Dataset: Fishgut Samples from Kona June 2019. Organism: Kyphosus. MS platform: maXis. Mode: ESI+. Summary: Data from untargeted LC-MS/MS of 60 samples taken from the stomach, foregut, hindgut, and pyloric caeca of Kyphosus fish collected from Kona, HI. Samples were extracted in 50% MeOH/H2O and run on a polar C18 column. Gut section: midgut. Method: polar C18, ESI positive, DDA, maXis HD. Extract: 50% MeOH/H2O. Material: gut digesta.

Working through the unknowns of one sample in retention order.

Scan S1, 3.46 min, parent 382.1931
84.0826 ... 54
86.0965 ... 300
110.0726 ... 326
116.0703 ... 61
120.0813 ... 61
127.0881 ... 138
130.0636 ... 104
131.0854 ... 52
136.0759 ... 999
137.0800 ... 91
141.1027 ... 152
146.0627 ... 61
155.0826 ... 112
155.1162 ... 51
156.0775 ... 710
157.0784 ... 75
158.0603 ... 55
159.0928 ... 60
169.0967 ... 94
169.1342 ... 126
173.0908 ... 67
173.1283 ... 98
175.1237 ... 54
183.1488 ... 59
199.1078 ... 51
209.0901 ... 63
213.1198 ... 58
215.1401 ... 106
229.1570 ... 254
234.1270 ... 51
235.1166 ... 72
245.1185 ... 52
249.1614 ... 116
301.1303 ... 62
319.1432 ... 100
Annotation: Ion formula probably C16H29N3NaO6+. This ion alone may not settle the call. (p = 0.72).
Assigned peaks: 86.0965 C5H12N+; 116.0703 C5H10NO2+; 120.0813 C8H10N+; 130.0636 C7H9NNa+; 131.0854 C10H11+; 136.0759 C8H10NO+; 141.1027 C7H13N2O+; 155.1162 C6H16N2NaO+; 156.0775 C6H10N3O2+; 158.0603 C10H8NO+; 159.0928 C10H11N2+; 169.0967 C8H13N2O2+; 169.1342 C9H17N2O+; 173.0908 C5H14N2NaO3+; 173.1283 C8H17N2O2+; 175.1237 C11H15N2+; 183.1488 C10H19N2O+ (C6H10NNaO5 lost); 199.1078 C9H15N2O3+ (C7H14NNaO3 lost); 209.0901 C8H14N2NaO3+ (C8H15NO3 lost); 215.1401 C10H19N2O3+ (C6H10NNaO3 lost); 229.1570 C14H22NaO+ (C2H7N3O5 lost); 245.1185 C15H17O3+ (CH12N3NaO3 lost); 249.1614 C14H21N2O2+ (C2H8NNaO4 lost)

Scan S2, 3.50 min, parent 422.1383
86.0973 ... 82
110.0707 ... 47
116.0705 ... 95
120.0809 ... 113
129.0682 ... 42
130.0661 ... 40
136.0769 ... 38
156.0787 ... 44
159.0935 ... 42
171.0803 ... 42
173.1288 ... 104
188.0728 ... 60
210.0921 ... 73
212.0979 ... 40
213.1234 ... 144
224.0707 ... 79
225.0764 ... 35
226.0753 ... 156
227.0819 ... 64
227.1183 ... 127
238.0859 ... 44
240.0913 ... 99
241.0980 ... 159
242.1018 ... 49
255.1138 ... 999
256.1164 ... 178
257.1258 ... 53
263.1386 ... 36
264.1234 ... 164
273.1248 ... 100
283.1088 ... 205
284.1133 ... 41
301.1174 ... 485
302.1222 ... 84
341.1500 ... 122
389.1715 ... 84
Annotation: Likely formula C19H23N3O6S ([M+H]+, ion C19H24N3O6S+). Class: Carboxylic acids and derivatives. (p = 0.90).
Assigned peaks: 86.0973 C5H12N+; 110.0707 C5H8N3+; 116.0705 C5H10NO2+; 120.0809 C8H10N+; 130.0661 C9H8N+; 171.0803 C12H11O+; 173.1288 C8H17N2O2+; 213.1234 C10H17N2O3+; 226.0753 C7H16NO5S+ (C12H8N2O lost); 227.0819 C13H11N2O2+ (C6H13NO4S lost); 227.1183 C14H15N2O+ (C5H9NO5S lost); 240.0913 C8H18NO5S+ (C11H6N2O lost); 241.0980 C14H13N2O2+ (C5H11NO4S lost); 255.1138 C15H15N2O2+ (C4H9NO4S lost); 264.1234 C14H18NO4+ (C5H6N2O2S lost); 273.1248 C15H17N2O3+ (C4H7NO3S lost); 283.1088 C16H15N2O3+ (C3H9NO3S lost); 341.1500 C19H21N2O4+ (H3NO2S lost)

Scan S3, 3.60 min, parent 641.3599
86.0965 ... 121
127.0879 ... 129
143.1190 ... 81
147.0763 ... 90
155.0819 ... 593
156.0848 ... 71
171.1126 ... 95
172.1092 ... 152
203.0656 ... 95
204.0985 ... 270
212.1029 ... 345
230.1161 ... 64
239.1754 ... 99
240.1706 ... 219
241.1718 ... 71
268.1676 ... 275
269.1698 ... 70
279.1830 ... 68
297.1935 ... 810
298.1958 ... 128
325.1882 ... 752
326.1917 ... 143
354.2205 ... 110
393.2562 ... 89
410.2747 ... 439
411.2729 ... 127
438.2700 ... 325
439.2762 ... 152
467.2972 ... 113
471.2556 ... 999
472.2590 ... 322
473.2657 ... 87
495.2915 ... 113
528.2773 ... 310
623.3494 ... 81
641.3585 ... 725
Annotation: Fragments with one fitting formula: 155.0819 C7H11N2O2+, 147.0763 C5H11N2O3+, 143.1190 C7H15N2O+, 86.0965 C5H12N+. No confident formula. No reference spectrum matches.

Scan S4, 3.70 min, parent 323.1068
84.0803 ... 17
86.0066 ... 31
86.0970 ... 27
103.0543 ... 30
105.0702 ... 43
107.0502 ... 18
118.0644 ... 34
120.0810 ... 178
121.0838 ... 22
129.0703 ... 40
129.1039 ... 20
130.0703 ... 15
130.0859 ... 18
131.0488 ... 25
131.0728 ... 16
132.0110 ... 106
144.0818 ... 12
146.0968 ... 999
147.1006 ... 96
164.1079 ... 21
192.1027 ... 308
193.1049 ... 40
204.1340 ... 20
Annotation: Ranked ion formulas (unconfirmed): C15H19N2O4S+, score 0.58. Top candidate: [M+H]+ of C15H18N2O4S. Under C15H19N2O4S+: assigned ions: 192.1027 C11H14NO2+, 146.0968 C10H12N+, 132.0110 C4H6NO2S+, 129.0703 C10H9+, 120.0810 C8H10N+, 105.0702 C8H9+. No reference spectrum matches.

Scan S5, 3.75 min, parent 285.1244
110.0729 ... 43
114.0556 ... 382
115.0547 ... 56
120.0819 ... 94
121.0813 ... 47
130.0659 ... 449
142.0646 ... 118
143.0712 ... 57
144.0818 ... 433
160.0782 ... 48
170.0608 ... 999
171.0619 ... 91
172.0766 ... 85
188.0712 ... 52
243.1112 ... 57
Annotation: Ion formula probably C16H17N2O3+. (p = 0.74).
Assigned peaks: 114.0556 C5H8NO2+ (C11H9NO lost); 115.0547 C9H7+ (C7H10N2O3 lost); 120.0819 C8H10N+ (C8H7NO3 lost); 130.0659 C9H8N+ (C7H9NO3 lost); 142.0646 C10H8N+ (C6H9NO3 lost); 143.0712 C7H11O3+ (C9H6N2 lost); 144.0818 C10H10N+ (C6H7NO3 lost); 170.0608 C11H8NO+ (C5H9NO2 lost); 172.0766 C11H10NO+ (C5H7NO2 lost); 188.0712 C11H10NO2+ (C5H7NO lost)

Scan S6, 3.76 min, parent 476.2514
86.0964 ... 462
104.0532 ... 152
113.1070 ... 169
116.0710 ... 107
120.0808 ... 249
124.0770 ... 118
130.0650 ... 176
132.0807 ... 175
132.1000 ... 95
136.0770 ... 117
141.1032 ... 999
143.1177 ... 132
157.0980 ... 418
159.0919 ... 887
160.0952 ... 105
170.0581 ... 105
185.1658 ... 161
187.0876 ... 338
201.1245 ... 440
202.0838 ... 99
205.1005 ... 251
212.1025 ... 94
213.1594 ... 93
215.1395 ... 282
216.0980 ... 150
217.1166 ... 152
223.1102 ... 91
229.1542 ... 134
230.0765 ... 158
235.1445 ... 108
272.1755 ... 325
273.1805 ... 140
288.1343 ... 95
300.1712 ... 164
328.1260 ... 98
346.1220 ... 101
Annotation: Ion formula probably C23H34N5O6+. (p = 0.54).
Assigned peaks: 86.0964 C5H12N+; 113.1070 C6H13N2+; 116.0710 C5H10NO2+; 120.0808 C8H10N+; 124.0770 C7H10NO+; 130.0650 C9H8N+; 132.0807 C9H10N+; 136.0770 C8H10NO+; 141.1032 C7H13N2O+; 143.1177 C7H15N2O+; 157.0980 C7H13N2O2+; 159.0919 C10H11N2+; 170.0581 C8H10O4+•; 185.1658 C10H21N2O+; 187.0876 C11H11N2O+; 201.1245 C9H17N2O3+; 212.1025 C9H14N3O3+; 215.1395 C10H19N2O3+; 216.0980 C8H14N3O4+; 235.1445 C13H19N2O2+; 272.1755 C16H22N3O+; 288.1343 C15H18N3O3+ (C8H16N2O3 lost); 300.1712 C17H22N3O2+ (C6H12N2O4 lost); 328.1260 C12H18N5O6+ (C11H16 lost)

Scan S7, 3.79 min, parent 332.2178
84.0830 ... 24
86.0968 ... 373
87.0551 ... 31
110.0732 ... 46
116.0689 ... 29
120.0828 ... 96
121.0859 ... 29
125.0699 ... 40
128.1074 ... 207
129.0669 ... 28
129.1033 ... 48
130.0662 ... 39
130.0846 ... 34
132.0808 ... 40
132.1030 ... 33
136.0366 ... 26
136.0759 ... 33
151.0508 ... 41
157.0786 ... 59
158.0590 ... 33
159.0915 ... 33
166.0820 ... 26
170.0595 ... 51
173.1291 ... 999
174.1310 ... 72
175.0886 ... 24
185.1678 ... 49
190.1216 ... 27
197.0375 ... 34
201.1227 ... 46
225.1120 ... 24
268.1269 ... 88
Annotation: [M+H]+ of C15H29N3O5; a weak lead is Ser-Ile-Leu, CCC(C)C(NC(=O)C(N)CO)C(=O)NC(CC(C)C)C(=O)O or something close to it. Class: Carboxylic acids and derivatives. (p = 0.51).
Candidates for C15H29N3O5 [M+H]+, with the chance of each: Ser-Ile-Ile, CCC(C)C(NC(=O)C(NC(=O)C(N)CO)C(C)CC)C(=O)O 0.16; Ser-Ile-Leu, CCC(C)C(NC(=O)C(N)CO)C(=O)NC(CC(C)C)C(=O)O 0.10; Ser-Leu-Leu, CC(C)CC(NC(=O)C(CC(C)C)NC(=O)C(N)CO)C(=O)O 0.04; Ser-Leu-Ile, CCC(C)C(NC(=O)C(CC(C)C)NC(=O)C(N)CO)C(=O)O 0.04; other 0.66
Assigned peaks: 86.0968 C5H12N+; 128.1074 C7H14NO+; 129.1033 C6H13N2O+; 132.0808 C9H10N+; 151.0508 C7H7N2O2+ (C8H23NO3 lost); 173.1291 C8H17N2O2+ (C7H13NO3 lost)

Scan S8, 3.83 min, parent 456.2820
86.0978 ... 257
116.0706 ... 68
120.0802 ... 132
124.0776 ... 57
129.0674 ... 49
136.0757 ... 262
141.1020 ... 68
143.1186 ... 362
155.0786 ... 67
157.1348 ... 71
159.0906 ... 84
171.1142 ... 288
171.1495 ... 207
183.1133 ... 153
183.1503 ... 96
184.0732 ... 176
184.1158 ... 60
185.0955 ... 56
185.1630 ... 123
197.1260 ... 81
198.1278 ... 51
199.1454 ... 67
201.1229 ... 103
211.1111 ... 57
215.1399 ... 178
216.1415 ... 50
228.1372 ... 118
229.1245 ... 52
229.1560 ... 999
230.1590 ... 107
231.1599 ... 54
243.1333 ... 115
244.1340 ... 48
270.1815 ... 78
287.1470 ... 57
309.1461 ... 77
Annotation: Likely formula C21H37N5O6 ([M+H]+, ion C21H38N5O6+). A better scan would help confirm this. (p = 0.92).
Candidates for C21H37N5O6 [M+H]+, with the chance of each: CC(C)CC(NC(=O)C(N)CC(N)=O)C(=O)NC(CC(C)C)C(=O)N1CCCC1C(=O)O (in silico) 0.05; CCC(C)C(NC(=O)C(N)CC(N)=O)C(=O)NC(CC(C)C)C(=O)N1CCCC1C(=O)O (in silico) 0.04; CCC(C)C(NC(=O)C(CC(C)C)NC(=O)C(N)CC(N)=O)C(=O)N1CCCC1C(=O)O (in silico) 0.03; other 0.88
Assigned peaks: 116.0706 C5H10NO2+; 120.0802 C8H10N+; 136.0757 C8H10NO+; 141.1020 C7H13N2O+; 143.1186 C7H15N2O+; 157.1348 C8H17N2O+; 171.1142 C8H15N2O2+; 171.1495 C9H19N2O+; 183.1133 C9H15N2O2+; 183.1503 C10H19N2O+; 184.0732 C9H12O4+•; 198.1278 C14H16N+; 199.1454 C10H19N2O2+; 215.1399 C10H19N2O3+; 229.1560 C11H21N2O3+; 243.1333 C9H17N5O3+•; 270.1815 C13H24N3O3+ (C8H14N2O3 lost); 309.1461 C15H21N2O5+ (C6H17N3O lost)

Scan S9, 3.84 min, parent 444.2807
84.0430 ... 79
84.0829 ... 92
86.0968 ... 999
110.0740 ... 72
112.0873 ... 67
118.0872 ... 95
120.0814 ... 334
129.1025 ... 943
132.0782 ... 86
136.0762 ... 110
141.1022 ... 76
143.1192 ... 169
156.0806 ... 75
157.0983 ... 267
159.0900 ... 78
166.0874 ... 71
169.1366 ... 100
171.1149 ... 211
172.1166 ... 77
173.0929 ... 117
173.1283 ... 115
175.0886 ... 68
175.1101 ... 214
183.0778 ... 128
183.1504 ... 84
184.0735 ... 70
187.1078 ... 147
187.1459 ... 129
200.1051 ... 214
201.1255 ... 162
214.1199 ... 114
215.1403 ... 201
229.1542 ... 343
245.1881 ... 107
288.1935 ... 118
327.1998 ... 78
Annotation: Likely formula C20H37N5O6 ([M+H]+, ion C20H38N5O6+). A better scan would help confirm this. (p = 0.71).
Assigned peaks: 86.0968 C5H12N+; 112.0873 C5H10N3+; 118.0872 C5H12NO2+; 120.0814 C8H10N+; 129.1025 C6H13N2O+; 136.0762 C8H10NO+; 141.1022 C7H13N2O+; 143.1192 C7H15N2O+; 156.0806 C11H10N+; 157.0983 C7H13N2O2+; 166.0874 C9H12NO2+; 173.0929 C7H13N2O3+; 173.1283 C8H17N2O2+; 175.1101 C10H13N3+•; 183.0778 C8H11N2O3+; 183.1504 C10H19N2O+; 187.1078 C8H15N2O3+; 214.1199 C9H16N3O3+; 215.1403 C10H19N2O3+; 245.1881 C15H23N3+•; 288.1935 C13H26N3O4+ (C7H12N2O2 lost)

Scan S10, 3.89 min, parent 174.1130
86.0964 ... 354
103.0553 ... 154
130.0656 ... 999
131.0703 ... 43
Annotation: Likely formula C8H15NO3 ([M+H]+, ion C8H16NO3+). Some main peaks are unassigned, so the spectrum may be mixed.

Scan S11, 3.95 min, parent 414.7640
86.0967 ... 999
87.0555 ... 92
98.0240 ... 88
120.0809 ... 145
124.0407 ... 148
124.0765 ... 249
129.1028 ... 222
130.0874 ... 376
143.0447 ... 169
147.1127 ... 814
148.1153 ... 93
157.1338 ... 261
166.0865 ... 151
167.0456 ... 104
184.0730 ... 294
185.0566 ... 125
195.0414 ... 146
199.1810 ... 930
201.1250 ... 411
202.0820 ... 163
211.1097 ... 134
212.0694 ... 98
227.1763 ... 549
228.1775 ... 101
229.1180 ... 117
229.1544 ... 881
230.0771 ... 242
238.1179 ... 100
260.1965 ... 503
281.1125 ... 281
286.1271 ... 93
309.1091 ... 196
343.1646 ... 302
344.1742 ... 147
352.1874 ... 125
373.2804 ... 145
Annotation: Fragments with one fitting formula: 147.1127 C6H15N2O2+, 130.0874 C6H12NO2+, 129.1028 C6H13N2O+, 124.0765 C7H10NO+, 120.0809 C8H10N+, 98.0240 C4H4NO2+, 87.0555 C3H7N2O+, 86.0967 C5H12N+. No confident formula. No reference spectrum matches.

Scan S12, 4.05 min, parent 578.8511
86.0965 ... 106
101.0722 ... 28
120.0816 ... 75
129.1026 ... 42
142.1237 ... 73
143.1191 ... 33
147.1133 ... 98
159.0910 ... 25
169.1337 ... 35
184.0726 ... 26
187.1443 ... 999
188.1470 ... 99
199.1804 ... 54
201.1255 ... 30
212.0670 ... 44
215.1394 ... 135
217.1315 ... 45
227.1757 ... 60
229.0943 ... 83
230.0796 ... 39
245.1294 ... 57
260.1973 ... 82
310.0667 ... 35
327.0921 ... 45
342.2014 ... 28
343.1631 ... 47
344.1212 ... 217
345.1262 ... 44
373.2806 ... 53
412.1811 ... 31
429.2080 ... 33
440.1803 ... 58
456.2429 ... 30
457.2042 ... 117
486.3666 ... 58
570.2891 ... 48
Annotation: Fragments with one fitting formula: 147.1133 C6H15N2O2+, 142.1237 C8H16NO+, 120.0816 C8H10N+, 86.0965 C5H12N+. No confident formula. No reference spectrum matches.

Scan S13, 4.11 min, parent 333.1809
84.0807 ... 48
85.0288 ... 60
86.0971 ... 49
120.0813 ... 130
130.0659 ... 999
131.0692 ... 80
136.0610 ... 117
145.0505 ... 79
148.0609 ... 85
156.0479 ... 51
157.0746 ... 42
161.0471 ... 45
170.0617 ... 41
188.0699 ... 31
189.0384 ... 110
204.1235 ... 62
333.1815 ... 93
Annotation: Ion formula probably C18H25N2O4+. This ion alone may not settle the call. (p = 0.56).
Assigned peaks: 84.0807 C5H10N+; 85.0288 C4H5O2+; 86.0971 C5H12N+; 120.0813 C8H10N+; 130.0659 C9H8N+; 136.0610 C4H10NO4+ (C14H15N lost); 145.0505 C6H9O4+ (C12H16N2 lost); 148.0609 C5H10NO4+ (C13H15N lost); 204.1235 C9H18NO4+ (C9H7N lost); 333.1815 C18H25N2O4+ precursor

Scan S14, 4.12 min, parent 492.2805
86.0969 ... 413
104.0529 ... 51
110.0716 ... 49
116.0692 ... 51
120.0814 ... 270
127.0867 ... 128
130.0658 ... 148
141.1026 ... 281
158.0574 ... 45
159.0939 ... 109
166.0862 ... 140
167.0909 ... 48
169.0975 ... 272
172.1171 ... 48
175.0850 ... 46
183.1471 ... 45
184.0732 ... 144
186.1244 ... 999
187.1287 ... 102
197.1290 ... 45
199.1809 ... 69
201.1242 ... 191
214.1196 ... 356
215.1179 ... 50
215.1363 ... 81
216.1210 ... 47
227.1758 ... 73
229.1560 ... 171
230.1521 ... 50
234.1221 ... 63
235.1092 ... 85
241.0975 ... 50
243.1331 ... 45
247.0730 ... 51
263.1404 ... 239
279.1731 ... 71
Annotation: Fragments with one fitting formula: 141.1026 C7H13N2O+, 130.0658 C9H8N+, 120.0814 C8H10N+, 86.0969 C5H12N+. Commonly read as 120.0814 (phenylalanine immonium), though other structures fit. No confident formula. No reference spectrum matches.

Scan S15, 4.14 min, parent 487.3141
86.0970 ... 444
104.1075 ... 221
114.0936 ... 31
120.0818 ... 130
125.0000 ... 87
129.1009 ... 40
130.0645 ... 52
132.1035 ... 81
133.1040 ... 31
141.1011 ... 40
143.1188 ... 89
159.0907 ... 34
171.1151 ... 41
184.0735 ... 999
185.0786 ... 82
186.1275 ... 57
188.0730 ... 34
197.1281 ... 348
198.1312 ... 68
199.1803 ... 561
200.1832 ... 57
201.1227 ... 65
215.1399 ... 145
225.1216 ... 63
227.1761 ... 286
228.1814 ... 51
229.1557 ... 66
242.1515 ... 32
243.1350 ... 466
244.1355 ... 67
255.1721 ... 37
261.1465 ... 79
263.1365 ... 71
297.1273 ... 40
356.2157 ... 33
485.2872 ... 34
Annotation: Fragments with one fitting formula: 143.1188 C7H15N2O+, 120.0818 C8H10N+, 104.1075 C5H14NO+, 86.0970 C5H12N+. Commonly read as 104.1075 (choline), though other structures fit. No confident formula. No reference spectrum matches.

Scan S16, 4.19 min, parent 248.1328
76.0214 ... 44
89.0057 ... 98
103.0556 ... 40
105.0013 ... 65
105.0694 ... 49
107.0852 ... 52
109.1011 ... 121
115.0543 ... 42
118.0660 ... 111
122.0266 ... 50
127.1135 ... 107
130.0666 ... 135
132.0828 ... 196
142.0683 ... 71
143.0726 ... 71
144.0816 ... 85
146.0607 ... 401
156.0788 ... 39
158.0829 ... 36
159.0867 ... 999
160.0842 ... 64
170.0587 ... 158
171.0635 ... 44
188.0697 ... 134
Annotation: Ion formula C11H22NO3S+; adduct and structure open. A better scan would help confirm this. Some main peaks are unassigned, so the spectrum may be mixed.
